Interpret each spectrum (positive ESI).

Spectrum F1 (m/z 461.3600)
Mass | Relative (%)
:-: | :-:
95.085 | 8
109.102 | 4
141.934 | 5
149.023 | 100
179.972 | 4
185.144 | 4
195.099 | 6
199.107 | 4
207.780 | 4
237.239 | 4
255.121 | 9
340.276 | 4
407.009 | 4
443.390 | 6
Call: Ion formula probably C29H49O4+. RT 76.0 min.
Candidates for C29H48O4 [M+H]+, with the chance of each: 1-O-decyl 2-O-undecyl benzene-1,2-dicarboxylate, CCCCCCCCCCCOC(=O)c1ccccc1C(=O)OCCCCCCCCCC (0.13); 1-O-decyl 2-O-(9-methyldecyl) benzene-1,2-dicarboxylate, CCCCCCCCCCOC(=O)c1ccccc1C(=O)OCCCCCCCCC(C)C (0.06); 1-O-hexadecyl 2-O-(3-methylbutyl) benzene-1,2-dicarboxylate, CCCCCCCCCCCCCCCCOC(=O)c1ccccc1C(=O)OCCC(C)C (0.04); CCCCCCCCCCCCCCOC(=O)c1ccccc1C(=O)OC(C)CCC(C)C (0.04); 2-O-(8-methylnonyl) 1-O-undecyl benzene-1,2-dicarboxylate, CCCCCCCCCCCOC(=O)c1ccccc1C(=O)OCCCCCCCC(C)C (0.03); something else (0.70)
Assigned peaks: 95.085 C7H11+; 109.102 C8H13+; 149.023 C8H5O3+

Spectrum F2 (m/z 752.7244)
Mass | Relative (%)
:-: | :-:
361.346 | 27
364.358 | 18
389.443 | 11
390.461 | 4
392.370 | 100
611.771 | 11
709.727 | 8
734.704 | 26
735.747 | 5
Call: Ion formula probably C51H94NO2+. Much of the strong signal is not assigned to this ion. RT 75.7 min.

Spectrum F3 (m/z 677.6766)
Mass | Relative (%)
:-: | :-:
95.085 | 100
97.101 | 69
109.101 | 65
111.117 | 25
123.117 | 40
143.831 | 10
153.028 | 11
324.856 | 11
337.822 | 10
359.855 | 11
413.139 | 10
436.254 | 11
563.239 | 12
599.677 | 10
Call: Ion formula probably C45H89O3+. RT 75.4 min.
Candidates for C45H88O3 [M+H]+, with the chance of each: 31-hydroxyhentriacontyl (Z)-tetradec-9-enoate, CCCCC=CCCCCCCCC(=O)OCCCCCCCCCCCCCCCCCCCCCCCCCCCCCCCO (0.10); 21-hydroxyhenicosyl tetracos-15-enoate, CCCCCCCCC=CCCCCCCCCCCCCCC(=O)OCCCCCCCCCCCCCCCCCCCCCO (0.06); 23-hydroxytricosyl docos-13-enoate, CCCCCCCCC=CCCCCCCCCCCCC(=O)OCCCCCCCCCCCCCCCCCCCCCCCO (0.04); [(Z,12R)-12-hydroxyoctadec-9-enyl] heptacosanoate, CCCCCCCCCCCCCCCCCCCCCCCCCCC(=O)OCCCCCCCCC=CCC(O)CCCCCC (0.03); something else (0.77)
Assigned peaks: 95.085 C7H11+; 97.101 C7H13+; 109.101 C8H13+; 111.117 C8H15+; 123.117 C9H15+

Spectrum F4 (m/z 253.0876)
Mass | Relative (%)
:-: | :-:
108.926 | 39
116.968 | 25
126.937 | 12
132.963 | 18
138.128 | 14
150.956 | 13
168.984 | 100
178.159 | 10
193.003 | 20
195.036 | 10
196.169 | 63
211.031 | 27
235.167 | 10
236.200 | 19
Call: Unknown. RT 75.1 min.

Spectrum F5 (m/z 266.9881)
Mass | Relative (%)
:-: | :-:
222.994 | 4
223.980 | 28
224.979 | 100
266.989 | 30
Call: Likely inorganic or metal-containing ion. RT 75.1 min.

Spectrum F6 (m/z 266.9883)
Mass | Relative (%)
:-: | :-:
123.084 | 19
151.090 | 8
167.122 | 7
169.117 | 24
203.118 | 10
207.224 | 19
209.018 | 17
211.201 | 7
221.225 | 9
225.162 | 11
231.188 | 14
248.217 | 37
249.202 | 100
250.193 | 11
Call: Likely inorganic or metal-containing ion. A better scan would help confirm this. RT 76.2 min.

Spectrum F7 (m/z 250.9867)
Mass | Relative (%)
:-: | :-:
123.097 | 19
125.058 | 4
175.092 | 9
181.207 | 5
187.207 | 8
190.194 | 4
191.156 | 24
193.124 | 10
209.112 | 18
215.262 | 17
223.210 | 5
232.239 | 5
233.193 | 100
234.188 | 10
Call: Likely inorganic or metal-containing ion. A better scan would help confirm this. RT 75.6 min.

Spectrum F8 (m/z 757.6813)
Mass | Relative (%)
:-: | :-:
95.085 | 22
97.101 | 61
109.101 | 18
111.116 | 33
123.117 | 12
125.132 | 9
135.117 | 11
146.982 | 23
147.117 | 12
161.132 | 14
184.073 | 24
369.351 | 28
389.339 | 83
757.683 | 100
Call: Likely the lipid CE 24:1 (C51H90O2, [M+Na]+). RT 75.8 min.
Assigned peaks: 95.085 C7H11+; 97.101 C7H13+; 109.101 C8H13+; 111.116 C8H15+; 123.117 C9H15+; 125.132 C9H17+; 135.117 C10H15+; 147.117 C11H15+; 161.132 C12H17+; 369.351 C27H45+; 389.339 C24H46NaO2+; 757.683 precursor

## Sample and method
Species: Homo sapiens
Acquired on: LTQ Orbitrap Velos
Sample metadata: material: Calu-3 2B4 cells; method: lipidomics, positive mode; time: 7 hours; treatment: MERS-CoV delta35 mutant infection
Project: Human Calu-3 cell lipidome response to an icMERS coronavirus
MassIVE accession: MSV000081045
